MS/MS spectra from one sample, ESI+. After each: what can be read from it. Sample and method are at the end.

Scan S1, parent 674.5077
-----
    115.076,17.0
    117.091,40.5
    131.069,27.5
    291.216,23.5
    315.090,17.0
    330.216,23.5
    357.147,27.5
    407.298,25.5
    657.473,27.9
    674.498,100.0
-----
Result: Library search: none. No formula scored well. By mass alone: 117.091 C6H13O2+, 115.076 C6H11O2+. tR 317 s.

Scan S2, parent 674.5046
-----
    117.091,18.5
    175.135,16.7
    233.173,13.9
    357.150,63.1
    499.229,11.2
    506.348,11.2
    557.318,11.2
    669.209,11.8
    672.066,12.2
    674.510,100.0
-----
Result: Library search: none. No formula scored well. By mass alone: 117.091 C6H13O2+. tR 316 s.

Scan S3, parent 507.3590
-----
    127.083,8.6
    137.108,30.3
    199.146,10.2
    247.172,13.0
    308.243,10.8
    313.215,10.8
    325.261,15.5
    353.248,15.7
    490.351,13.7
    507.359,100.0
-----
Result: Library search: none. No formula scored well. By mass alone: 137.108 C8H13N2+. tR 316 s.

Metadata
Sample origin: Homo sapiens
MS platform: maXis
Study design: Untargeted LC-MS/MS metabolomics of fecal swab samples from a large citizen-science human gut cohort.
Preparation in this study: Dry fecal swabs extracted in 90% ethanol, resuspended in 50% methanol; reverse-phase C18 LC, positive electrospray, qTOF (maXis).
This injection: material: feces; clinical group: unhealthy (not otherwise specified); extract: 90% ethanol, resuspended in 50% methanol
Title: AmericanGut3K dataset
Keywords: Fecal
Repository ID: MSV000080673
